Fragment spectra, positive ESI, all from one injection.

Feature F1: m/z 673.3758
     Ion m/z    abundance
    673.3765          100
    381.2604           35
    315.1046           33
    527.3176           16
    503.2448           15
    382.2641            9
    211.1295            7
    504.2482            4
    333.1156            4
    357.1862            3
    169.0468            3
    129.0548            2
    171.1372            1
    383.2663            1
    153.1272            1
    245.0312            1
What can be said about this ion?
[M+Na]+ of C32H58O13; a weak lead is Rha-Rha-C10-C10, CCCCCCCC(CC(=O)O)OC(=O)CC(CCCCCCC)OC1OC(C)C(O)C(O)C1OC1OC(C)C(O)C(O)C1O or something close to it. Eluted at 404 s.
Structure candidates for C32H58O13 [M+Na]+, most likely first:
  Rha-Rha-C10-C10, CCCCCCCC(CC(=O)O)OC(=O)CC(CCCCCCC)OC1OC(C)C(O)C(O)C1OC1OC(C)C(O)C(O)C1O, p=0.67
  CCCCCCCC(CC(=O)O)OC(=O)CC(CCCCCCC)OC1OC(C)C(O)C(OC2OC(C)C(O)C(O)C2O)C1O, p=0.06
  CCCCCCCC(CC(=O)O)OC(=O)CC(CCCCCCC)OC1(OC2OC(C)C(O)C(O)C2O)COC(C)C(O)C1O, p=0.05
  CCCCCC(C)C(CC(=O)O)OC(=O)CC(OC1OC(C)C(O)C(O)C1OC1OC(C)C(O)C(O)C1O)C(C)CCCCC, p=0.04
  not listed, p=0.18
Peaks:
  673.3765 precursor
  527.3176 C26H48NaO9+
  503.2448 C22H40NaO11+
  381.2604 C20H38NaO5+
  357.1862 C16H30NaO7+
  333.1156 C12H22NaO9+
  315.1046 C12H20NaO8+
  211.1295 C10H20NaO3+
  171.1372 C10H19O2+
  169.0468 C6H10NaO4+
  153.1272 C10H17O+
  129.0548 C6H9O3+

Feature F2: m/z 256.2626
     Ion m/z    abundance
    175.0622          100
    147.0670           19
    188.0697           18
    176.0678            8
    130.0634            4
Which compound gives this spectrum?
The ion is C16H34NO+. A better scan would help confirm this. Some main peaks are unassigned, so the spectrum may be mixed. Eluted at 501 s.

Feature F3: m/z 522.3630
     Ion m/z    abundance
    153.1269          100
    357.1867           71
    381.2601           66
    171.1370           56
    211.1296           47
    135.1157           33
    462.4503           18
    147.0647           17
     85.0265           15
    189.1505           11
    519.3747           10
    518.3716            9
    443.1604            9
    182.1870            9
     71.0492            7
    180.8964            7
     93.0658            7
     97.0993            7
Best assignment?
[M+NH4]+ of C26H48O9; a weak lead is Rha-C10-C10, CCCCCCCC(CC(=O)O)OC(=O)CC(CCCCCCC)OC1OC(C)C(O)C(O)C1O or something close to it. Some main peaks are unassigned, so the spectrum may be mixed. Eluted at 442 s.

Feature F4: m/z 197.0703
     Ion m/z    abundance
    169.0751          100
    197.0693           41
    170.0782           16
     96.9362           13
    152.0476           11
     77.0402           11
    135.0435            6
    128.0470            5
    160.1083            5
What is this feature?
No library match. Formula candidates: C12H9N2O+, score 0.29. Mass differences fit CO to 169.0751, CH3NO to 152.0476. Eluted at 504 s.

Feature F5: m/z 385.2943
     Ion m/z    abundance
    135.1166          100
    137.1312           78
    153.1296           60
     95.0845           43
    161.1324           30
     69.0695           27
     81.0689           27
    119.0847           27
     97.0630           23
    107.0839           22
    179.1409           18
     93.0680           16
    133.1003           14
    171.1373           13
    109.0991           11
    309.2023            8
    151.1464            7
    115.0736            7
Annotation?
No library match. No confident formula. Small ions: 161.1324 C12H17+, 135.1166 C10H15+, 133.1003 C10H13+, 119.0847 C9H11+, 69.0695 C5H9+. Eluted at 466 s.

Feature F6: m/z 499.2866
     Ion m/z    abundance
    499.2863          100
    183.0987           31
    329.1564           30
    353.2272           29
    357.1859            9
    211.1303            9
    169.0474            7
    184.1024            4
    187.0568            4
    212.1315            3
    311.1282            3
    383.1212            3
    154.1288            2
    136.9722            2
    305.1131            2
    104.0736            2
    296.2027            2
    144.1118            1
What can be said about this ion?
[M+Na]+ of C24H44O9; a weak lead is CCCCCCCC(CC(=O)O)OC(=O)CC(CCCCC)OC1OC(C)C(O)C(O)C1O or something close to it. Eluted at 392 s.
Structure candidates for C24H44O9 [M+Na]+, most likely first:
  CCCCCCCC(CC(=O)O)OC(=O)CC(CCCCC)OC1OC(C)C(O)C(O)C1O, p=0.14
  CCCCCCCC(CC(=O)OC(CCCCC)CC(=O)O)OC1OC(C)C(O)C(O)C1O (in silico), p=0.05
  not listed, p=0.81
Peaks:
  499.2863 precursor
  329.1564 C14H26NaO7+
  211.1303 C10H20NaO3+
  187.0568 C6H12NaO5+
  183.0987 C8H16NaO3+
  169.0474 C6H10NaO4+
  136.9722 C2HO7+

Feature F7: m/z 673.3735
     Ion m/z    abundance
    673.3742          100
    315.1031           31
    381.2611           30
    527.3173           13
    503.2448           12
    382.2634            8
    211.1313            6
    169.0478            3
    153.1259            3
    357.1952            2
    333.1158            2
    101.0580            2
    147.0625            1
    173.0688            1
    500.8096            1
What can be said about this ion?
[M+Na]+ of C32H58O13; a weak lead is Rha-Rha-C10-C10, CCCCCCCC(CC(=O)O)OC(=O)CC(CCCCCCC)OC1OC(C)C(O)C(O)C1OC1OC(C)C(O)C(O)C1O or something close to it. Likely class: Fatty Acyls. Eluted at 401 s.
Structure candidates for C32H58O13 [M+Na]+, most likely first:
  Rha-Rha-C10-C10, CCCCCCCC(CC(=O)O)OC(=O)CC(CCCCCCC)OC1OC(C)C(O)C(O)C1OC1OC(C)C(O)C(O)C1O, p=0.65
  CCCCCCCC(CC(=O)O)OC(=O)CC(CCCCCCC)OC1OC(C)C(O)C(OC2OC(C)C(O)C(O)C2O)C1O, p=0.06
  CCCCCCCC(CC(=O)O)OC(=O)CC(CCCCCCC)OC1(OC2OC(C)C(O)C(O)C2O)COC(C)C(O)C1O, p=0.05
  CCCCCC(C)C(CC(=O)O)OC(=O)CC(OC1OC(C)C(O)C(O)C1OC1OC(C)C(O)C(O)C1O)C(C)CCCCC, p=0.04
  not listed, p=0.20
Peaks:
  673.3742 precursor
  527.3173 C26H48NaO9+
  503.2448 C22H40NaO11+
  315.1031 C12H20NaO8+

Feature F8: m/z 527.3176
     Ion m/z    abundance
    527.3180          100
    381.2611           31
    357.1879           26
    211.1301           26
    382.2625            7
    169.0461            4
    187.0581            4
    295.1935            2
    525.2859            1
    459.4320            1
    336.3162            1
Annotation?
[M+Na]+ of C26H48O9; probably Rha-C10-C10, CCCCCCCC(CC(=O)O)OC(=O)CC(CCCCCCC)OC1OC(C)C(O)C(O)C1O or a near isomer. Likely class: Fatty Acyls. Eluted at 436 s.
Structure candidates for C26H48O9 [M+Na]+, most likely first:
  Rha-C10-C10, CCCCCCCC(CC(=O)O)OC(=O)CC(CCCCCCC)OC1OC(C)C(O)C(O)C1O, p=0.80
  not listed, p=0.20
Peaks:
  527.3180 precursor
  381.2611 C20H38NaO5+
  357.1879 C16H30NaO7+
  211.1301 C10H20NaO3+
  187.0581 C6H12NaO5+
  169.0461 C6H10NaO4+

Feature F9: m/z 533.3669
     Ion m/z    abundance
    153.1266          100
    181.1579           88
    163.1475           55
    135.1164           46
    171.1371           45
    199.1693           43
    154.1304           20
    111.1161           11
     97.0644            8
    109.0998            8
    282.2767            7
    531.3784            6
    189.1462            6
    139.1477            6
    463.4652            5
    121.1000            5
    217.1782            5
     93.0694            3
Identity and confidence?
[M+H]+ of C28H52O9; a weak lead is CCCCCCCCCC(CC(=O)OC(CCCCCCC)CC(=O)O)OC1OC(C)C(O)C(O)C1O or something close to it. Eluted at 490 s.
Structure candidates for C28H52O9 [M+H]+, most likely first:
  CCCCCCCCCC(CC(=O)OC(CCCCCCC)CC(=O)O)OC1OC(C)C(O)C(O)C1O, p=0.18
  CCCCCCCCCC(CC(=O)O)OC(=O)CC(CCCCCCC)OC1OC(C)C(O)C(O)C1O, p=0.18
  not listed, p=0.64
Peaks:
  199.1693 C12H23O2+
  181.1579 C12H21O+
  171.1371 C10H19O2+
  163.1475 C12H19+
  153.1266 C10H17O+
  139.1477 C10H19+
  135.1164 C10H15+
  121.1000 C9H13+
  111.1161 C8H15+
  97.0644 C6H9O+

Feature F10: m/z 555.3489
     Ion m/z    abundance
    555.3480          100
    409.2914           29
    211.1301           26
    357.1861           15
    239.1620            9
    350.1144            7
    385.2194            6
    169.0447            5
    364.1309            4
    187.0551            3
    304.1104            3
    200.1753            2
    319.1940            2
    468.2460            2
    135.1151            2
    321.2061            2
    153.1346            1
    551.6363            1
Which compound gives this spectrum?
[M+Na]+ of C28H52O9; a weak lead is CCCCCCCCCC(CC(=O)O)OC(=O)CC(CCCCCCC)OC1OC(C)C(O)C(O)C1O or something close to it. Likely class: Fatty Acyls. A better scan would help confirm this. Eluted at 491 s.
Structure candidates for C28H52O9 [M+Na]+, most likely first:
  CCCCCCCCCC(CC(=O)O)OC(=O)CC(CCCCCCC)OC1OC(C)C(O)C(O)C1O, p=0.36
  CCCCCCCCCC(CC(=O)OC(CCCCCCC)CC(=O)O)OC1OC(C)C(O)C(O)C1O, p=0.13
  not listed, p=0.51
Peaks:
  555.3480 precursor
  409.2914 C22H42NaO5+
  385.2194 C18H34NaO7+
  357.1861 C16H30NaO7+
  239.1620 C12H24NaO3+
  211.1301 C10H20NaO3+

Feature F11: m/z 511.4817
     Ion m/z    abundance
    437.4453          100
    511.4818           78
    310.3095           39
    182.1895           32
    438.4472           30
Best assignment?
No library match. Formula candidates: C31H63N2O3+, score 0.26. Eluted at 472 s.

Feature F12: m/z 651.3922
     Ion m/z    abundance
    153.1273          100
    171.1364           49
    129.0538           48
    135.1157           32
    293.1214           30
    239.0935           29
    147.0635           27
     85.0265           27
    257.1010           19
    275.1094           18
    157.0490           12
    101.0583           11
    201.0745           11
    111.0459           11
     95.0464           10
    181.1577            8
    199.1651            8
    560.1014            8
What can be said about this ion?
Likely formula C32H58O13 ([M+H]+, ion C32H59O13+). A better scan would help confirm this. Eluted at 406 s.
Structure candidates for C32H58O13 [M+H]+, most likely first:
  Rha-Rha-C10-C10, CCCCCCCC(CC(=O)O)OC(=O)CC(CCCCCCC)OC1OC(C)C(O)C(O)C1OC1OC(C)C(O)C(O)C1O, p=0.30
  CCCCCCCC(CC(=O)O)OC(=O)CC(CCCCCCC)OC1OC(C)C(O)C(OC2OC(C)C(O)C(O)C2O)C1O, p=0.26
  not listed, p=0.44
Peaks:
  293.1214 C12H21O8+
  257.1010 C12H17O6+
  201.0745 C9H13O5+
  181.1577 C12H21O+
  157.0490 C7H9O4+
  153.1273 C10H17O+
  135.1157 C10H15+
  129.0538 C6H9O3+

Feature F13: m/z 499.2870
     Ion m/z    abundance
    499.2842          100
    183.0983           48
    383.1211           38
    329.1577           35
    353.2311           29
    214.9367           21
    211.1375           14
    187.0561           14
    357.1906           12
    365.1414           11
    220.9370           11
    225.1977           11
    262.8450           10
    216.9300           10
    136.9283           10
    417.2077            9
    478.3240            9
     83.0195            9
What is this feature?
Tentative composition C24H44NaO9+. Eluted at 394 s.

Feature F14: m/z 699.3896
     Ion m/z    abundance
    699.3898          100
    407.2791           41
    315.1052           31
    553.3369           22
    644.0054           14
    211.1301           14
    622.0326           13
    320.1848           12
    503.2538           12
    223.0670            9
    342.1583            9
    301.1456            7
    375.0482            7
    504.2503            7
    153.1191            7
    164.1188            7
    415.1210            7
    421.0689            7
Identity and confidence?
Likely formula C34H60O13 ([M+Na]+, ion C34H60NaO13+). Likely class: Fatty Acyls. A better scan would help confirm this. Eluted at 432 s.
Structure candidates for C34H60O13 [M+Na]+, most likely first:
  CCCCCCCC=CC(CC(=O)O)OC(=O)CC(CCCCCCC)OC1OC(C)C(O)C(O)C1OC1OC(C)C(O)C(O)C1O (in silico), p=0.11
  not listed, p=0.89
Peaks:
  699.3898 precursor
  553.3369 C30H49O9+
  415.1210 C16H24NaO11+
  407.2791 C24H39O5+
  315.1052 C12H20NaO8+
  211.1301 C10H20NaO3+
  164.1188 C11H16O+•

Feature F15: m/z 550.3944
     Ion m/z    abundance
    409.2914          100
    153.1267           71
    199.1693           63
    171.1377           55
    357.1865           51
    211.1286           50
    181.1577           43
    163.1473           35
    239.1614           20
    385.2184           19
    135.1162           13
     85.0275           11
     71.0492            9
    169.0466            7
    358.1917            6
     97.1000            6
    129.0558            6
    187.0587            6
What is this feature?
The ion is C28H56NO9+. Eluted at 488 s.
Peaks:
  199.1693 C12H23O2+
  181.1577 C12H21O+
  171.1377 C10H19O2+
  163.1473 C12H19+
  153.1267 C10H17O+
  135.1162 C10H15+
  85.0275 C4H5O2+
  71.0492 C4H7O+

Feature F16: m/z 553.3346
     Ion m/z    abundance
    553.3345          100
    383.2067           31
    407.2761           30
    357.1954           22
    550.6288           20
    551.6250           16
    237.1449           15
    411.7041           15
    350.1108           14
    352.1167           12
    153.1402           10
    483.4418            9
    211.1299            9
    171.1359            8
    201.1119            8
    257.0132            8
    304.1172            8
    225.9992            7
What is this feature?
Tentative composition C28H50NaO9+. Eluted at 459 s.

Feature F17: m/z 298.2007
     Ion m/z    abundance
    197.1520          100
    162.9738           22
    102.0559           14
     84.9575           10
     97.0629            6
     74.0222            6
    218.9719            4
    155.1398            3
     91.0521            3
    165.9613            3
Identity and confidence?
The ion is C16H28NO4+. A better scan would help confirm this. Eluted at 431 s.

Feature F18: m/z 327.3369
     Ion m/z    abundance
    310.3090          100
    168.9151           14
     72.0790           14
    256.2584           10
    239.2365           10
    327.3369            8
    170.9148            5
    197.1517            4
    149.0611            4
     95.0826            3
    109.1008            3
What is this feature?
Likely formula C20H42N2O ([M+H]+, ion C20H43N2O+). A better scan would help confirm this. Eluted at 370 s.
Peaks:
  327.3369 precursor
  310.3090 C20H40NO+ (NH3 lost)
  239.2365 C16H31O+ (C4H12N2 lost)

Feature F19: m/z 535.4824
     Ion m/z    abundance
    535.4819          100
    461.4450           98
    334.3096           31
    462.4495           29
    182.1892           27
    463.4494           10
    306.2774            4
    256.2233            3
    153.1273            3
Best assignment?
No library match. Formula candidates: C33H63N2O3+, score 0.70. The first would be C33H62N2O3 as [M+H]+. Under C33H63N2O3+: main product ions: 461.4450 C30H57N2O+, 334.3096 C22H40NO+, 182.1892 C12H24N+. Eluted at 457 s.

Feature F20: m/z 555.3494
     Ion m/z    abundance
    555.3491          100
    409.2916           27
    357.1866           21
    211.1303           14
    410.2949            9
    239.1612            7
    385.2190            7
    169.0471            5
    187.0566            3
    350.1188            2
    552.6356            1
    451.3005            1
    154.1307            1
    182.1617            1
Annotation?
[M+Na]+ of C28H52O9; a weak lead is CCCCCCCCCC(CC(=O)O)OC(=O)CC(CCCCCCC)OC1OC(C)C(O)C(O)C1O or something close to it. Eluted at 489 s.
Structure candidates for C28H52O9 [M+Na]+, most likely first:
  CCCCCCCCCC(CC(=O)O)OC(=O)CC(CCCCCCC)OC1OC(C)C(O)C(O)C1O, p=0.40
  CCCCCCCCCC(CC(=O)OC(CCCCCCC)CC(=O)O)OC1OC(C)C(O)C(O)C1O, p=0.15
  not listed, p=0.45
Peaks:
  555.3491 precursor
  409.2916 C22H42NaO5+
  385.2190 C18H34NaO7+
  357.1866 C16H30NaO7+
  239.1612 C12H24NaO3+
  211.1303 C10H20NaO3+
  187.0566 C6H12NaO5+
  169.0471 C6H10NaO4+

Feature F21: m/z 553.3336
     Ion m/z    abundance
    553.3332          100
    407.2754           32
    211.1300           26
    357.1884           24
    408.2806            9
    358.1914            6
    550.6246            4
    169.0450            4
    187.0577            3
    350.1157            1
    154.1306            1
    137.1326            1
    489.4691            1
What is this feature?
Likely formula C28H50O9 ([M+Na]+, ion C28H50NaO9+). A better scan would help confirm this. Eluted at 466 s.
Structure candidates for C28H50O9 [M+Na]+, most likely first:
  CCCCCCCC=CC(CC(=O)O)OC(=O)CC(CCCCCCC)OC1OC(C)C(O)C(O)C1O (in silico), p=0.09
  CCCCC=CCCCC(CC(=O)OC(CCCCCCC)CC(=O)O)OC1OC(C)C(O)C(O)C1O, p=0.07
  not listed, p=0.84
Peaks:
  553.3332 precursor
  407.2754 C22H40NaO5+
  357.1884 C16H30NaO7+
  211.1300 C10H20NaO3+
  187.0577 C6H12NaO5+

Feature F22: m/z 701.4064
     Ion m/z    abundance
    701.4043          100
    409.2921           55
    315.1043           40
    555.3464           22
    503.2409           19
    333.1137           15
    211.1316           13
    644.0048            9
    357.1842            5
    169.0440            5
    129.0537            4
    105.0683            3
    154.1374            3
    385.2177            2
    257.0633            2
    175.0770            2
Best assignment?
[M+Na]+ of C34H62O13; a weak lead is CCCCCCCCCC(CC(=O)O)OC(=O)CC(CCCCCCC)OC1OC(C)C(O)C(O)C1OC1OC(C)C(O)C(O)C1O or something close to it. Eluted at 450 s.
Structure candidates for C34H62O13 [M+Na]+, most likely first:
  CCCCCCCCCC(CC(=O)O)OC(=O)CC(CCCCCCC)OC1OC(C)C(O)C(O)C1OC1OC(C)C(O)C(O)C1O, p=0.38
  not listed, p=0.62
Peaks:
  701.4043 precursor
  409.2921 C22H42NaO5+
  357.1842 C25H25O2+
  333.1137 C12H22NaO9+
  315.1043 C12H20NaO8+
  211.1316 C12H19O3+
  129.0537 C6H9O3+

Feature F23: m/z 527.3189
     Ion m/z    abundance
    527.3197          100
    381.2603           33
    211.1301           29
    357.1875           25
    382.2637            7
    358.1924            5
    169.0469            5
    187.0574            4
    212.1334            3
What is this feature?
[M+Na]+ of C26H48O9; probably Rha-C10-C10, CCCCCCCC(CC(=O)O)OC(=O)CC(CCCCCCC)OC1OC(C)C(O)C(O)C1O or a near isomer. Likely class: Fatty Acyls. Eluted at 439 s.
Structure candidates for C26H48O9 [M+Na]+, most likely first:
  Rha-C10-C10, CCCCCCCC(CC(=O)O)OC(=O)CC(CCCCCCC)OC1OC(C)C(O)C(O)C1O, p=0.81
  not listed, p=0.19
Peaks:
  527.3197 precursor
  381.2603 C20H38NaO5+
  357.1875 C16H30NaO7+
  211.1301 C10H20NaO3+
  187.0574 C6H12NaO5+
  169.0469 C6H10NaO4+

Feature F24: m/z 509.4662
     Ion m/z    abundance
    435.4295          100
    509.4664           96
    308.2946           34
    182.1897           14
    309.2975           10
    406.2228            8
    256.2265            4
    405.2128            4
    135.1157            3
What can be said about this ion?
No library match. Formula candidates: C31H61N2O3+, score 0.39. Eluted at 446 s.

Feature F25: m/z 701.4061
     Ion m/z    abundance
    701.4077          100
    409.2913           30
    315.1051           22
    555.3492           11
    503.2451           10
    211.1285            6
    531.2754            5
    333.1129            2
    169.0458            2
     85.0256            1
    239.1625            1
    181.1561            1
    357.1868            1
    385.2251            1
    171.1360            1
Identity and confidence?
[M+Na]+ of C34H62O13; a weak lead is CCCCCCCCCC(CC(=O)O)OC(=O)CC(CCCCCCC)OC1OC(C)C(O)C(O)C1OC1OC(C)C(O)C(O)C1O or something close to it. Eluted at 448 s.
Structure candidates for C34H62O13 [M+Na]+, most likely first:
  CCCCCCCCCC(CC(=O)O)OC(=O)CC(CCCCCCC)OC1OC(C)C(O)C(O)C1OC1OC(C)C(O)C(O)C1O, p=0.38
  not listed, p=0.62
Peaks:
  701.4077 precursor
  555.3492 C28H52NaO9+
  531.2754 C24H44NaO11+
  503.2451 C22H40NaO11+
  409.2913 C22H42NaO5+
  357.1868 C16H30NaO7+
  333.1129 C21H17O4+
  315.1051 C12H20NaO8+
  181.1561 C10H22NaO+
  169.0458 C6H10NaO4+
  85.0256 C2H6NaO2+

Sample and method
Acquired on: impact
Run type: standard
Material: Pseudomonas aeruginosa secondary metabolite standards (PA mix)
Study: Porcine Gastric Mucin Impacts Pseudomonas aeruginosa Chemotype
